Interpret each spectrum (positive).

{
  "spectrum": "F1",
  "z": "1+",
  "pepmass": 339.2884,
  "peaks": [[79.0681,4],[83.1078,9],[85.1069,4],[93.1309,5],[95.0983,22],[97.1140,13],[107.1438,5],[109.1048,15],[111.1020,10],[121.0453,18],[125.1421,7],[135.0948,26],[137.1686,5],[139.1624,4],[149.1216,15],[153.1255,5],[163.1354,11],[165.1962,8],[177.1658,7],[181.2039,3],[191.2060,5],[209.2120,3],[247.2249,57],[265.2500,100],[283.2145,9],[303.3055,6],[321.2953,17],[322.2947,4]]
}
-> Composition C21H39O3+; not identified further. This scan alone may not settle the call. RT 23.3 min.

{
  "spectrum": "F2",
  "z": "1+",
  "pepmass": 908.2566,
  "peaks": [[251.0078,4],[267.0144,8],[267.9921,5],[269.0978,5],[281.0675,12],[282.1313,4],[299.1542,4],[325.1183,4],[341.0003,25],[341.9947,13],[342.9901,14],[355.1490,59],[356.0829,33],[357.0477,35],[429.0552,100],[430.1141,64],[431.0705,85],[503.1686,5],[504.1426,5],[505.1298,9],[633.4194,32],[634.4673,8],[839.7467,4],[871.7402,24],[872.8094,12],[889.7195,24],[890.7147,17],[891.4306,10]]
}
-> Likely siloxane background ion. This scan alone may not settle the call. (p = 0.93). RT 24.1 min.

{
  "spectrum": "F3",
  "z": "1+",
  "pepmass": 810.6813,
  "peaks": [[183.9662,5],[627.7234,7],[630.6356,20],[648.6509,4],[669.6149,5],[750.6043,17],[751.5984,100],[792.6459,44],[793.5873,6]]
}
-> Composition C48H92NO8+; not identified further. This scan alone may not settle the call. RT 23.3 min.

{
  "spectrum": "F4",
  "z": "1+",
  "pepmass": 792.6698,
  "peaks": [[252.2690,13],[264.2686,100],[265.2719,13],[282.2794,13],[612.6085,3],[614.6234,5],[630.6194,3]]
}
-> A weak lead: HexCer 42:2;O2, C48H91NO8, [M+H-H2O]+. (p = 0.70). RT 23.3 min.
Fragment ions: m/z 252.2690 C17H34N+; m/z 264.2686 C18H34N+; m/z 282.2794 C18H36NO+; m/z 614.6234 C42H80NO+

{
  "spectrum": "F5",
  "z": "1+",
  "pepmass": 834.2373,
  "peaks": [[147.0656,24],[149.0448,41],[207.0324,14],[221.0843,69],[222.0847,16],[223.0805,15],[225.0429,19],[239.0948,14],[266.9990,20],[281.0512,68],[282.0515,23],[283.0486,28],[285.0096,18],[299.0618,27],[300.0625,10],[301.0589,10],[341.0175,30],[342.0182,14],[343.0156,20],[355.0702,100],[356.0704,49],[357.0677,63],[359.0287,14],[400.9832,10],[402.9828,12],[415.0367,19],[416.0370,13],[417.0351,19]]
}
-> Small ions: 149.0448 C5H9O5+, 147.0656 C6H11O4+. RT 23.4 min.

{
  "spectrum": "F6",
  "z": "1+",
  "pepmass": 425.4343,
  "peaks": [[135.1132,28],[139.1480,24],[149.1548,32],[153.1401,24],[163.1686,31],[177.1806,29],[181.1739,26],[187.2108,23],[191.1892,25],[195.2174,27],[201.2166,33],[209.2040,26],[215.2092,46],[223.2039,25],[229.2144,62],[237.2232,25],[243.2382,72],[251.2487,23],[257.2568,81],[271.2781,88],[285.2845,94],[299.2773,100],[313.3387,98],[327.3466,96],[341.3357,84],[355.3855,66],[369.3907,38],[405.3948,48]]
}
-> Tentative composition C28H57O2+. Some main peaks are unassigned, so the spectrum may be mixed. RT 24.1 min.

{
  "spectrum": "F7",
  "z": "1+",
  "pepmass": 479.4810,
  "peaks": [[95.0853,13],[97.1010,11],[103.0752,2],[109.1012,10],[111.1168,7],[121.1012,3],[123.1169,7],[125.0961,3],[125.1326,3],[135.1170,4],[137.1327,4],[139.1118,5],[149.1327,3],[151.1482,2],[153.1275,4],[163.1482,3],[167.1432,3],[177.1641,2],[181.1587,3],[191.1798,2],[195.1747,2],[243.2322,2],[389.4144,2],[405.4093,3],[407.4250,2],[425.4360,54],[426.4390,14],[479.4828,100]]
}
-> Tentative composition C32H63O2+. (p = 0.58). RT 24.1 min.
Fragment ions: m/z 95.0853 C7H11+; m/z 97.1010 C7H13+; m/z 103.0752 C5H11O2+; m/z 109.1012 C8H13+; m/z 111.1168 C8H15+; m/z 121.1012 C9H13+; m/z 123.1169 C9H15+; m/z 125.0961 C8H13O+; m/z 125.1326 C9H17+; m/z 135.1170 C10H15+; m/z 137.1327 C10H17+; m/z 139.1118 C9H15O+; m/z 149.1327 C11H17+; m/z 153.1275 C10H17O+; m/z 163.1482 C12H19+; m/z 167.1432 C11H19O+; m/z 177.1641 C13H21+; m/z 181.1587 C12H21O+; m/z 195.1747 C13H23O+; m/z 405.4093 C28H53O+ (C4H10O lost); m/z 407.4250 C28H55O+ (C4H8O lost); m/z 425.4360 C28H57O2+ (C4H6 lost); m/z 479.4828 C32H63O2+ precursor

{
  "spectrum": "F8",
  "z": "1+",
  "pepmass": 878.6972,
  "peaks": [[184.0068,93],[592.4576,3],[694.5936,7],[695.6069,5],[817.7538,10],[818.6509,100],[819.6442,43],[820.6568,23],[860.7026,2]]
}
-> Tentative composition C52H97NO7P+. This scan alone may not settle the call. RT 23.9 min.

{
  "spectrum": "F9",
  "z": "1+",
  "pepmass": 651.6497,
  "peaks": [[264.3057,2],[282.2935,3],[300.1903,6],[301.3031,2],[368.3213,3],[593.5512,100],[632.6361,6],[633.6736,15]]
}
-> Likely inorganic or metal-containing ion. This scan alone may not settle the call. (p = 0.78). RT 23.8 min.

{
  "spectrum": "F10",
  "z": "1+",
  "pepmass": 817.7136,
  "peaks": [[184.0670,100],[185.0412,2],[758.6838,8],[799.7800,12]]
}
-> Tentative composition C47H98N2O6P+. This scan alone may not settle the call. Some main peaks are unassigned, so the spectrum may be mixed. RT 24.4 min.

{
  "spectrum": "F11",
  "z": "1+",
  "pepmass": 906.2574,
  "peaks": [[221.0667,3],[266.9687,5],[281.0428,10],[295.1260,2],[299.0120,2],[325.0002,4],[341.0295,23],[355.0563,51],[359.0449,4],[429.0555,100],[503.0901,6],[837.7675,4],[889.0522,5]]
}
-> Likely siloxane background ion. This scan alone may not settle the call. (p = 0.93). RT 24.1 min.

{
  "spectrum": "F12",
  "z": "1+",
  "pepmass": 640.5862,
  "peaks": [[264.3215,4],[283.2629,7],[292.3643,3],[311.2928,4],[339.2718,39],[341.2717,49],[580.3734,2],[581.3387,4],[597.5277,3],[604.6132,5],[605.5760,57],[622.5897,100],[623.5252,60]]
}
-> Composition C39H78NO5+; not identified further. This scan alone may not settle the call. RT 24.2 min.

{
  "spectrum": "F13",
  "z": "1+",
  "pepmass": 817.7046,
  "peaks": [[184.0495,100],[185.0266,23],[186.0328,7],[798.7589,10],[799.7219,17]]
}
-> A weak lead: SM 42:1;O2, C47H95N2O6P, [M+H]+. The selected precursor is its M+2 isotope peak. (p = 0.54). RT 24.2 min.

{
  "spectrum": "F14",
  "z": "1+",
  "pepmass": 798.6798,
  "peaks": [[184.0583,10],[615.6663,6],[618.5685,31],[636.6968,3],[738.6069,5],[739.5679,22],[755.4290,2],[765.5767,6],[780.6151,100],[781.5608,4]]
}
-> Composition C47H92NO8+; not identified further. This scan alone may not settle the call. RT 23.8 min.

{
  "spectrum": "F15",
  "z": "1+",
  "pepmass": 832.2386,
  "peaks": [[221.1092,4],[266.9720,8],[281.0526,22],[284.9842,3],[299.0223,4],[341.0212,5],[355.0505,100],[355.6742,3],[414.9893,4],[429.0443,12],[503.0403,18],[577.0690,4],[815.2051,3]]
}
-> Likely siloxane background ion. This scan alone may not settle the call. (p = 0.93). RT 23.4 min.

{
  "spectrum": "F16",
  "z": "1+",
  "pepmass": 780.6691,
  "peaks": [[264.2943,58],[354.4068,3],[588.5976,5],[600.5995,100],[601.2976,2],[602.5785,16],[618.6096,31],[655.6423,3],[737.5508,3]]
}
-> Tentative composition C47H90NO7+. RT 23.8 min.

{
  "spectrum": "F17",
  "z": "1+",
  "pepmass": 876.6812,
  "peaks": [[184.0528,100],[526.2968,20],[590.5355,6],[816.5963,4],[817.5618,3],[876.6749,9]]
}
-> Likely the lipid PC O-44:6 (C52H94NO7P, [M+H]+). This scan alone may not settle the call. (p = 0.78). RT 23.6 min.

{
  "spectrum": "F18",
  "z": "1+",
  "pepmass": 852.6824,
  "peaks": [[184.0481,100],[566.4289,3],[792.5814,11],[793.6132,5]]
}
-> Tentative composition C50H95NO7P+. This scan alone may not settle the call. RT 23.8 min.

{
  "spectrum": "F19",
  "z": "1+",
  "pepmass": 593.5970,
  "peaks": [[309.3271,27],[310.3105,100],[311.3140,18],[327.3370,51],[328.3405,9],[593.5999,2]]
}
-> Likely CCCCCCCCCCCCCCCCCC(=O)NCCNC(=O)CCCCCCCCCCCCCCCCC or a close isomer (C38H76N2O2, [M+H]+). Class: Fatty Acyls. (p = 0.75). RT 23.7 min.
Ranked candidates for C38H76N2O2 [M+H]+: CCCCCCCCCCCCCCCCCC(=O)NCCNC(=O)CCCCCCCCCCCCCCCCC (75%); none of these (25%)
Fragment ions: m/z 309.3271 C20H41N2+; m/z 310.3105 C20H40NO+; m/z 327.3370 C20H43N2O+; m/z 593.5999 C38H77N2O2+ precursor

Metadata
Organism: Homo sapiens
Run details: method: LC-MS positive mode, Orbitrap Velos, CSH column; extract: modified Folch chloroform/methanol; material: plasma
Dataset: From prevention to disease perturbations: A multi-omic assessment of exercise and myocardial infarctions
